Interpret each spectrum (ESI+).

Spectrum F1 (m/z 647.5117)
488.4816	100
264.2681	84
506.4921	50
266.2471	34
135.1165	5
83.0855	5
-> Tentatively the lipid PE-Cer 33:1;O2 (C35H71N2O6P, [M+H]+). RT = 11.2 min.
Peaks: m/z 83.0855 C6H11+; m/z 135.1165 C10H15+; m/z 264.2681 C18H34N+; m/z 266.2471 C17H32NO+; m/z 488.4816 C33H62NO+; m/z 506.4921 C33H64NO2+

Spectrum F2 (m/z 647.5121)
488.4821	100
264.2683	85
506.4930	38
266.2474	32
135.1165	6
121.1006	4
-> Tentatively the lipid PE-Cer 33:1;O2 (C35H71N2O6P, [M+H]+). RT = 11.3 min.
Peaks: m/z 121.1006 C9H13+; m/z 135.1165 C10H15+; m/z 264.2683 C18H34N+; m/z 266.2474 C17H32NO+; m/z 488.4821 C33H62NO+; m/z 506.4930 C33H64NO2+

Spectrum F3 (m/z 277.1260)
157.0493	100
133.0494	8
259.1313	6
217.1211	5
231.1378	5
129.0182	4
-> [M+H]+ of C12H20O7; probably Triethyl citrate, CCOC(=O)CC(O)(CC(=O)OCC)C(=O)OCC or a near isomer. RT = 11.3 min.
Peaks: m/z 129.0182 C5H5O4+; m/z 133.0494 C5H9O4+; m/z 157.0493 C7H9O4+
Candidates for C12H20O7 [M+H]+, with the chance of each: Triethyl citrate, CCOC(=O)CC(O)(CC(=O)OCC)C(=O)OCC 30%; diethyl 3-hydroxy-3-(2-methoxyacetyl)pentanedioate, CCOC(=O)CC(O)(CC(=O)OCC)C(=O)COC 3%; other 67%

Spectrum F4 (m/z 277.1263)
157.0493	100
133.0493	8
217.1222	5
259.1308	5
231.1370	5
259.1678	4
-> [M+H]+ of C12H20O7; probably Triethyl citrate, CCOC(=O)CC(O)(CC(=O)OCC)C(=O)OCC or a near isomer. RT = 11.3 min.
Peaks: m/z 133.0493 C5H9O4+; m/z 157.0493 C7H9O4+
Candidates for C12H20O7 [M+H]+, with the chance of each: Triethyl citrate, CCOC(=O)CC(O)(CC(=O)OCC)C(=O)OCC 30%; diethyl 3-hydroxy-3-(2-methoxyacetyl)pentanedioate, CCOC(=O)CC(O)(CC(=O)OCC)C(=O)COC 3%; other 67%

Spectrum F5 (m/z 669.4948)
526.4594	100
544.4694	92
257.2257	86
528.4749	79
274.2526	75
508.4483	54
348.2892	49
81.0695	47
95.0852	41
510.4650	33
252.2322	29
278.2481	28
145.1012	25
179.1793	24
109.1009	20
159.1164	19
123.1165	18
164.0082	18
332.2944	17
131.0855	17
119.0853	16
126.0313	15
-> Tentatively the lipid PE-Cer 33:1;O2 (C35H71N2O6P, [M+Na]+). Another ion of the same compound would help confirm this. RT = 11.2 min.
Peaks: m/z 81.0695 C6H9+; m/z 95.0852 C7H11+; m/z 109.1009 C8H13+; m/z 119.0853 C9H11+; m/z 123.1165 C9H15+; m/z 131.0855 C10H11+; m/z 145.1012 C11H13+; m/z 159.1164 C12H15+; m/z 164.0082 C2H8NNaO4P+; m/z 179.1793 C13H23+; m/z 252.2322 C16H30NO+; m/z 257.2257 C19H29+; m/z 274.2526 C19H32N+; m/z 278.2481 C18H32NO+; m/z 332.2944 C22H38NO+; m/z 348.2892 C22H38NO2+; m/z 528.4749 C33H63NNaO2+; m/z 544.4694 C33H63NNaO3+

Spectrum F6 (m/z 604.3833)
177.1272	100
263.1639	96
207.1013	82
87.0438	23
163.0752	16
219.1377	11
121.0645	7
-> Likely Cc1cc(CCC(=O)OCCOCCOCCOC(=O)CCc2cc(C)c(O)c(C(C)(C)C)c2)cc(C(C)(C)C)c1O (C34H50O8, [M+NH4]+). Likely class: Benzene and substituted derivatives. RT = 11.3 min.
Peaks: m/z 87.0438 C4H7O2+; m/z 121.0645 C8H9O+; m/z 163.0752 C10H11O2+; m/z 177.1272 C12H17O+; m/z 207.1013 C12H15O3+; m/z 219.1377 C14H19O2+; m/z 263.1639 C16H23O3+
Candidates for C34H50O8 [M+NH4]+, with the chance of each: Cc1cc(CCC(=O)OCCOCCOCCOC(=O)CCc2cc(C)c(O)c(C(C)(C)C)c2)cc(C(C)(C)C)c1O 85%; other 15%

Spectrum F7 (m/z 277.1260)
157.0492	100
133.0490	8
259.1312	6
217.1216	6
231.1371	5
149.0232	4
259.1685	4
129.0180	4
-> [M+H]+ of C12H20O7; probably Triethyl citrate, CCOC(=O)CC(O)(CC(=O)OCC)C(=O)OCC or a near isomer. RT = 11.1 min.
Peaks: m/z 129.0180 C5H5O4+; m/z 133.0490 C5H9O4+; m/z 149.0232 C8H5O3+; m/z 157.0492 C7H9O4+
Candidates for C12H20O7 [M+H]+, with the chance of each: Triethyl citrate, CCOC(=O)CC(O)(CC(=O)OCC)C(=O)OCC 30%; diethyl 3-hydroxy-3-(2-methoxyacetyl)pentanedioate, CCOC(=O)CC(O)(CC(=O)OCC)C(=O)COC 3%; other 67%

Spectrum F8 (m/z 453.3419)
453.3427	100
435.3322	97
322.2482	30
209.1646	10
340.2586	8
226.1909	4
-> Tentatively O=C1CCCCCNC(=O)CCCCCNC(=O)CCCCCNC(=O)CCCCCN1 (C24H44N4O4, [M+H]+). RT = 11.1 min.
Peaks: m/z 209.1646 C12H21N2O+; m/z 226.1909 C12H24N3O+; m/z 322.2482 C18H32N3O2+; m/z 340.2586 C18H34N3O3+; m/z 435.3322 C24H43N4O3+; m/z 453.3427 precursor
Candidates for C24H44N4O4 [M+H]+, with the chance of each: O=C1CCCCCNC(=O)CCCCCNC(=O)CCCCCNC(=O)CCCCCN1 52%; other 48%

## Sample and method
Instrument: LTQ Orbitrap Elite
Run type: pooled QC
Dataset: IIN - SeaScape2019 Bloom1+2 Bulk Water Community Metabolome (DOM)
